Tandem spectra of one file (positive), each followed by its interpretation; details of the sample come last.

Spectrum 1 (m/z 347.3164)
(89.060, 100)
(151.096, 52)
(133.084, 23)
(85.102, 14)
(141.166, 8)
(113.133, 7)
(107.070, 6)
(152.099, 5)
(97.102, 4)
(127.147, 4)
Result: [M+H]+ of C20H42O4; probably 2-[2-(2-tetradecoxyethoxy)ethoxy]ethanol, CCCCCCCCCCCCCCOCCOCCOCCO or a near isomer. Retention 394 s.
Annotated peaks: 85.102 C6H13+ | 97.102 C7H13+ | 107.070 C4H11O3+ | 113.133 C8H17+ | 151.096 C6H15O4+
Chance of each structure for C20H42O4 [M+H]+: 2-[2-(2-tetradecoxyethoxy)ethoxy]ethanol, CCCCCCCCCCCCCCOCCOCCOCCO: 71% | not listed: 29%

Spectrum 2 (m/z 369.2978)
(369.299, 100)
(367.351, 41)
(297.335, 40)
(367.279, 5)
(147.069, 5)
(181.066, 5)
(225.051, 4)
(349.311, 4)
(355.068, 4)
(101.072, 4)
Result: The ion is C20H42NaO4+. Another ion of the same compound would help confirm this. Retention 396 s.

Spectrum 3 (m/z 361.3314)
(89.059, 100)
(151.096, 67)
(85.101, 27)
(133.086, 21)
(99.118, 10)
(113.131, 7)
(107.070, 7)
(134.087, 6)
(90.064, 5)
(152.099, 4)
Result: [M+H]+ of C21H44O4; probably 2-[2-(2-pentadecoxyethoxy)ethoxy]ethanol, CCCCCCCCCCCCCCCOCCOCCOCCO or a near isomer. Class: Organooxygen compounds. Retention 418 s.
Annotated peaks: 85.101 C6H13+ | 107.070 C4H11O3+ | 151.096 C6H15O4+
Chance of each structure for C21H44O4 [M+H]+: 2-[2-(2-pentadecoxyethoxy)ethoxy]ethanol, CCCCCCCCCCCCCCCOCCOCCOCCO: 72% | not listed: 28%

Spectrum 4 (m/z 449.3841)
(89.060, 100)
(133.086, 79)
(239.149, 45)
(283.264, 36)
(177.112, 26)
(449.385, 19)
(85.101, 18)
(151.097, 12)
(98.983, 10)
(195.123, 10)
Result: [M+H]+ of C25H52O6; a weak lead is CCCCCCCCCCCCCCCOCCOCCOCCOCCOCCO or something close to it. Retention 416 s.
Annotated peaks: 85.101 C6H13+ | 151.097 C6H15O4+ | 195.123 C8H19O5+ | 239.149 C10H23O6+ | 449.385 C25H53O6+ precursor
Chance of each structure for C25H52O6 [M+H]+: CCCCCCCCCCCCCCCOCCOCCOCCOCCOCCO: 23% | not listed: 77%

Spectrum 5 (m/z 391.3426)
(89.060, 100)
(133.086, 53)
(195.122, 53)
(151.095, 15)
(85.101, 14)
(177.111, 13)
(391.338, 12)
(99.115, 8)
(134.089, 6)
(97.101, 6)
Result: [M+H]+ of C22H46O5; a weak lead is 2-[2-[2-(2-tetradecoxyethoxy)ethoxy]ethoxy]ethanol, CCCCCCCCCCCCCCOCCOCCOCCOCCO or something close to it. Retention 394 s.
Annotated peaks: 85.101 C6H13+ | 97.101 C7H13+ | 195.122 C8H19O5+
Chance of each structure for C22H46O5 [M+H]+: 2-[2-[2-(2-tetradecoxyethoxy)ethoxy]ethoxy]ethanol, CCCCCCCCCCCCCCOCCOCCOCCOCCO: 69% | not listed: 31%

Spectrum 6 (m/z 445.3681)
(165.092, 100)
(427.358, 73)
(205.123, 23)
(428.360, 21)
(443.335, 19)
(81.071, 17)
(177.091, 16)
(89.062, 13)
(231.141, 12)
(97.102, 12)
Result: Ion C29H49O3+, likely [M+H]+ of C29H48O3; structure open. Class: Prenol lipids. A better scan would help confirm this. Retention 401 s.
Annotated peaks: 97.102 C7H13+ | 165.092 C10H13O2+ | 177.091 C11H13O2+ | 205.123 C13H17O2+ | 427.358 C29H47O2+ loss of H2O
Chance of each structure for C29H48O3 [M+H]+: Cc1c(C)c2c(c(C)c1O)CCC(C)(C(=O)CCC(C)CCCC(C)CCCC(C)C)O2 (in silico): 5% | Cc1c(C)c2c(c(C)c1O)CC(=O)C(C)(CCCC(C)CCCC(C)CCCC(C)C)O2: 5% | not listed: 90%

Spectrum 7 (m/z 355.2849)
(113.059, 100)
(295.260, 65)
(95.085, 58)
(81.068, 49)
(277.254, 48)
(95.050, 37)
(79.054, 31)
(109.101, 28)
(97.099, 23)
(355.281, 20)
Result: The ion is C21H39O4+. Retention 399 s.

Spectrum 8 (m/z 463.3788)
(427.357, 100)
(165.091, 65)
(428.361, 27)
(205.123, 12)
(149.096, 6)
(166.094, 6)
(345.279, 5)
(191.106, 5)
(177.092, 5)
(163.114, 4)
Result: [M+H]+ of C29H50O4; a weak lead is Cc1c(C)c2c(c(C)c1O)CCC(C)(CCCC(C)CCCC(C)(O)CCCC(C)(C)O)O2 or something close to it. Class: Prenol lipids. Retention 400 s.
Annotated peaks: 149.096 C10H13O+ | 165.091 C10H13O2+ | 177.092 C11H13O2+ | 191.106 C12H15O2+ | 205.123 C13H17O2+ | 345.279 C23H37O2+ | 427.357 C29H47O2+ loss of 2 H2O
Chance of each structure for C29H50O4 [M+H]+: Cc1c(C)c2c(c(C)c1O)CCC(C)(CCCC(C)CCCC(C)(O)CCCC(C)(C)O)O2: 37% | CC1=C(C)C(=O)C(CCC(C)(O)CCCC(C)CCCC(C)CCCC(C)(C)O)=C(C)C1=O: 10% | Cc1c(C)c2c(c(C)c1O)CCC(C)(CCCC(C)CC(O)CC(C)CCCC(C)(C)O)O2: 9% | Cc1c(C)c2c(c(C)c1O)CC(O)C(C)(CCCC(C)CCCC(C)CCCC(C)CO)O2 (in silico): 4% | not listed: 40%

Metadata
Sample origin: Homo sapiens
Mass spectrometer: maXis
Preparation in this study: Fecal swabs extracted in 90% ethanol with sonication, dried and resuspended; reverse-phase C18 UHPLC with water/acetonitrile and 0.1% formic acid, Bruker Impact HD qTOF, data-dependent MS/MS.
Material: feces (swab extract)
Extract: 90% ethanol
Data set: AMG 500 09202016
Tags: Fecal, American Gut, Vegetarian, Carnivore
